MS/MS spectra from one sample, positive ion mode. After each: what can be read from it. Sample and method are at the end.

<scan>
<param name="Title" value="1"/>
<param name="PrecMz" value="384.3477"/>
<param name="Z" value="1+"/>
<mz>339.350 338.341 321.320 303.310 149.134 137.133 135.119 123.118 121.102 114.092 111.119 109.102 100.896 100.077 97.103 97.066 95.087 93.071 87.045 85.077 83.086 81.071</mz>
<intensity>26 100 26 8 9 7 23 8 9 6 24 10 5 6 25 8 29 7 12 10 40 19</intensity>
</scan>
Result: Likely formula C23H45NO3 ([M+H]+, ion C23H46NO3+). This scan alone may not settle the call. (p = 0.92). Retention 6.8 min.
Annotated peaks: 81.071 = C6H9+ | 83.086 = C6H11+ | 87.045 = C4H7O2+ | 93.071 = C7H9+ | 109.102 = C8H13+ | 114.092 = C6H12NO+ | 121.102 = C9H13+ | 123.118 = C9H15+ | 137.133 = C10H17+ | 338.341 = C22H44NO+ (CH2O2 lost)

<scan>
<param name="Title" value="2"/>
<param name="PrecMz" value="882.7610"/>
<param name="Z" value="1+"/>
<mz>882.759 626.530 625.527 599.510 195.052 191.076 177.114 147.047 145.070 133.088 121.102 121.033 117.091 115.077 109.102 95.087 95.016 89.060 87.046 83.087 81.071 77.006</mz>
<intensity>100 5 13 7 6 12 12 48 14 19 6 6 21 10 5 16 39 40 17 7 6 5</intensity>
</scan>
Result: Tentative composition C55H102NaO6+. What was isolated is the M+1 isotope of that ion. Retention 6.2 min.

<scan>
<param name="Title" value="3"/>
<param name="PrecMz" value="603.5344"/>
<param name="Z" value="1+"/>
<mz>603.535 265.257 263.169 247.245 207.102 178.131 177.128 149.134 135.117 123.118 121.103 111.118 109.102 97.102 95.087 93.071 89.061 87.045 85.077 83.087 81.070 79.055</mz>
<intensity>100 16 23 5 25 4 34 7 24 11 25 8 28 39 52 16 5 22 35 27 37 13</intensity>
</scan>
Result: Tentative composition C39H71O4+. The call may need more than this one scan. Retention 6.6 min.

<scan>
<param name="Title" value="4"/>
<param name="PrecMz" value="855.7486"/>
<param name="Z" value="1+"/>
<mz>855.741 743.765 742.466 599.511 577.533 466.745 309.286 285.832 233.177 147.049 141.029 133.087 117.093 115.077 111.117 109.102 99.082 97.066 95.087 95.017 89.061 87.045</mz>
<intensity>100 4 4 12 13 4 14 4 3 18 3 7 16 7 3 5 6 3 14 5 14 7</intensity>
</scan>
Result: Fragments with one fitting formula: 141.029 C5H5N2O3+, 111.117 C8H15+, 97.066 C6H9O+. Retention 7.1 min.

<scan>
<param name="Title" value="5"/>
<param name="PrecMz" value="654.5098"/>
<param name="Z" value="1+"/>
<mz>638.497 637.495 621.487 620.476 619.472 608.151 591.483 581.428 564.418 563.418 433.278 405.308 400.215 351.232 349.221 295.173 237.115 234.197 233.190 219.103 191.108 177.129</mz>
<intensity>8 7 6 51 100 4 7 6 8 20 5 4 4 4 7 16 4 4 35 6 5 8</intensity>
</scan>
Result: Tentative composition C39H69NNaO5+. This ion alone may not settle the call. Retention 7.2 min.

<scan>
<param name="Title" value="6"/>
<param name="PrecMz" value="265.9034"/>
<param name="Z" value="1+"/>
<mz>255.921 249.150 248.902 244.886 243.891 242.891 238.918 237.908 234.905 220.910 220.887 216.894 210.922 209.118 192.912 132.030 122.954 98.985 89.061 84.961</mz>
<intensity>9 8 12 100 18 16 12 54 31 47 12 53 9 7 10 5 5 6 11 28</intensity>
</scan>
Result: Likely inorganic or metal-containing ion. (p = 0.80). Retention 8.2 min.

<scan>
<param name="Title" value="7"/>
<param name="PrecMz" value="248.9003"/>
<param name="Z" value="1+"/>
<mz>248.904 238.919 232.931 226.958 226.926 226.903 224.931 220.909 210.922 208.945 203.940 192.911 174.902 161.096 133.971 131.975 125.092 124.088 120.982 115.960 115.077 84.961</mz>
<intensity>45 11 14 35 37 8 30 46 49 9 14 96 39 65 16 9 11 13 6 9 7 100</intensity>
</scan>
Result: Likely inorganic or metal-containing ion. (p = 0.80). Retention 8.6 min.

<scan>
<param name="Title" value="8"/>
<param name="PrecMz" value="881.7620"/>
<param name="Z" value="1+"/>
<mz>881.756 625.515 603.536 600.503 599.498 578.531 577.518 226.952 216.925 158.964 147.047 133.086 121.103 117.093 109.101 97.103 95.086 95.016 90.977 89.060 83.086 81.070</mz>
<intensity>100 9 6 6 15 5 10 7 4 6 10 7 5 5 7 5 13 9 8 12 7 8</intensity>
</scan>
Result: The ion is C55H102NaO6+. This scan alone may not settle the call. Retention 7.7 min.

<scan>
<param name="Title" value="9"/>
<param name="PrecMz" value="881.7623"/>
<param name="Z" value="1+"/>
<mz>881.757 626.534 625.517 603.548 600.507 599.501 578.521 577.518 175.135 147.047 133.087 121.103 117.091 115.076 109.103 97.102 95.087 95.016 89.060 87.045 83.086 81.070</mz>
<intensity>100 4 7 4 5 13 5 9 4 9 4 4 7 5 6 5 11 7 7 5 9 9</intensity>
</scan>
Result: Tentative composition C55H102NaO6+. Retention 6.0 min.
Annotated peaks: 81.070 = C6H9+ | 83.086 = C6H11+ | 97.102 = C7H13+ | 115.076 = C6H11O2+ | 117.091 = C6H13O2+ | 577.518 = C35H70NaO4+ | 599.501 = C37H68NaO4+ | 603.548 = C41H72NaO+ | 625.517 = C39H70NaO4+ | 881.757 = C55H102NaO6+ precursor

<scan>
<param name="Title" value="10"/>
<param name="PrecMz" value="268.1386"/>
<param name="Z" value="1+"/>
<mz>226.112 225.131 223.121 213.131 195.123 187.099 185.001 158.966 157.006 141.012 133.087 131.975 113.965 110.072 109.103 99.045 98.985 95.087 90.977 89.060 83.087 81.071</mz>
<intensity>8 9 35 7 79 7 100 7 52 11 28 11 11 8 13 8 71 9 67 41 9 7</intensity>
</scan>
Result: Tentative composition C10H22NO7+. The call may need more than this one scan. Much of the strong signal is not assigned to this ion. Retention 7.6 min.

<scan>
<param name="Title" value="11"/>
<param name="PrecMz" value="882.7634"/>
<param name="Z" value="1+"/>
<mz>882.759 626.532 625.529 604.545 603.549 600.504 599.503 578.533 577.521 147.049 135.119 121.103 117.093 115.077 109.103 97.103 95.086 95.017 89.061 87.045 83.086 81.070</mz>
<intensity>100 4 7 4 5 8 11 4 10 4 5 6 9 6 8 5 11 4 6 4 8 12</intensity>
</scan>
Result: Tentative composition C55H102NaO6+. What was isolated is the M+1 isotope of that ion. Retention 7.0 min.

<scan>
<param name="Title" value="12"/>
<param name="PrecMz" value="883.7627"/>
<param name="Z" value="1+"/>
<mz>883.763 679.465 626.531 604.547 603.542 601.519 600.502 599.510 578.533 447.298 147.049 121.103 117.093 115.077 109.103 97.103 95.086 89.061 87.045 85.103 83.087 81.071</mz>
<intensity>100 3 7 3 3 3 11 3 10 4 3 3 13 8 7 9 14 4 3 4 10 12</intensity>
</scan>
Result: Tentative composition C55H102NaO6+. What was isolated is the M+2 isotope of that ion. Retention 7.5 min.

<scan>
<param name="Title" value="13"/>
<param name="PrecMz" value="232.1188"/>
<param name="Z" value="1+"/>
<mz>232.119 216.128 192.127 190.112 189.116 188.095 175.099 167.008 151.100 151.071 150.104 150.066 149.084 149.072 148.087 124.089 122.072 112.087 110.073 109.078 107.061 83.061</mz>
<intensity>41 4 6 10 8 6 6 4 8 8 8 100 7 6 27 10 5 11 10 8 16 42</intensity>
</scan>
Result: Tentative composition C11H14N5O+. The call may need more than this one scan. (p = 0.70). Retention 6.8 min.
Annotated peaks: 83.061 = C4H7N2+ | 107.061 = C6H7N2+ | 112.087 = C5H10N3+ | 122.072 = C6H8N3+ | 148.087 = C8H10N3+ (C3H4N2O lost) | 149.072 = C8H9N2O+ (C3H5N3 lost) | 150.066 = C7H8N3O+ (C4H6N2 lost) | 232.119 = C11H14N5O+ precursor

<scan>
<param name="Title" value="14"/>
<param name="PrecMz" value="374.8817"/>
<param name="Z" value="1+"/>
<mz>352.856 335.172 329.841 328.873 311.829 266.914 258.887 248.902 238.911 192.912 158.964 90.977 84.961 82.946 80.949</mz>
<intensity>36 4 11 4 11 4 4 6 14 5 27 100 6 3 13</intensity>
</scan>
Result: Likely inorganic or metal-containing ion. (p = 0.80). Retention 7.8 min.

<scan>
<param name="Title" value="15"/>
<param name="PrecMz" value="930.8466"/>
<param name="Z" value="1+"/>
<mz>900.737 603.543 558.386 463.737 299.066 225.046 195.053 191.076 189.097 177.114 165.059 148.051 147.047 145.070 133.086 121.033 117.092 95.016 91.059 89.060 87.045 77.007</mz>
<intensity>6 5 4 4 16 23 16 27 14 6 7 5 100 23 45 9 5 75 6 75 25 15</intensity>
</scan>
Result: Tentative composition C59H112NO6+. Much of the strong signal is not assigned to this ion. Retention 5.9 min.

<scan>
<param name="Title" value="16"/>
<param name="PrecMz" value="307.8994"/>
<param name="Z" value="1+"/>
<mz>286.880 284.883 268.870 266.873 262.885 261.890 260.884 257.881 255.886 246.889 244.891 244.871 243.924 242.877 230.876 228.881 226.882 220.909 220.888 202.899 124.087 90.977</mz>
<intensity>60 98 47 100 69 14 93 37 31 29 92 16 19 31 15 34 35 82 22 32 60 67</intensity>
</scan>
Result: Likely inorganic or metal-containing ion. (p = 0.80). Retention 7.8 min.

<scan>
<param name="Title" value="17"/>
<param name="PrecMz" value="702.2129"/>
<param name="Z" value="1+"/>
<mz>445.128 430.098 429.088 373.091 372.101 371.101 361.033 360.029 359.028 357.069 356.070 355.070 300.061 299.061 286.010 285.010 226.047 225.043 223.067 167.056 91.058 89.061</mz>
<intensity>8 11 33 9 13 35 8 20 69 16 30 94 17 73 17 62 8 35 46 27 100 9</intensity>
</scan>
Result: Likely siloxane background ion. (p = 0.95). Retention 6.1 min.

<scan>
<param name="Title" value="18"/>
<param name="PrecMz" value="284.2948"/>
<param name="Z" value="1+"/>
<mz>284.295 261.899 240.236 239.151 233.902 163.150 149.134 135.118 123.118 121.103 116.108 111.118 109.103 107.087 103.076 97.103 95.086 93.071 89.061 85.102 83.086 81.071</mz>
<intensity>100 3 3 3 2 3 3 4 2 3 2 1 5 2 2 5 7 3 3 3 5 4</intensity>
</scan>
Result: The ion is C18H38NO+. Retention 5.8 min.

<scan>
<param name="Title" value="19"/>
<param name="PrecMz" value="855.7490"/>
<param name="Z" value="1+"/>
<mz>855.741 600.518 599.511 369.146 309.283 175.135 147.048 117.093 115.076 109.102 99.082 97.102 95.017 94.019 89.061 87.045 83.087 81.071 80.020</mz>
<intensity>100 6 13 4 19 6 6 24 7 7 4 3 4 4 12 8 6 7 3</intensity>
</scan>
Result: Fragments with one fitting formula: 115.076 C6H11O2+, 109.102 C8H13+, 97.102 C7H13+, 89.061 C4H9O2+. Retention 7.6 min.

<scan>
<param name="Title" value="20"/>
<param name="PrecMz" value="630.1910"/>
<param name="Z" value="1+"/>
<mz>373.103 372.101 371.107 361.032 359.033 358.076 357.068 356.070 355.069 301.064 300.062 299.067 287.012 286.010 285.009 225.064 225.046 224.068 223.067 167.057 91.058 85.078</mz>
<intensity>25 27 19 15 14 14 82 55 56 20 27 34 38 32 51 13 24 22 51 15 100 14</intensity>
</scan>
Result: Not annotated. Retention 5.9 min.

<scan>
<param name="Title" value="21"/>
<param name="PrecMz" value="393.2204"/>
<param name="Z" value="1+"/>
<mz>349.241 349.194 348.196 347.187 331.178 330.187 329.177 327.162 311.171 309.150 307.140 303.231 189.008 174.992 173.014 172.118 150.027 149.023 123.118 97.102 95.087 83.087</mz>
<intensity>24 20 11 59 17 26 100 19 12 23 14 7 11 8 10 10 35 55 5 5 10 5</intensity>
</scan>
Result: Likely calcium adduct ion: CaC15H37N4O3S+. (p = 0.57). Retention 5.9 min.

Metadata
Source given for the study: environmental samples
Acquired on: Q-Exactive
Preparation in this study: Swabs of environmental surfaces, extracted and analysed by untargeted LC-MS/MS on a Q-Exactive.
Setting: human habitat
Material: environmental swab
Dataset: MS Human Habitat Group 2
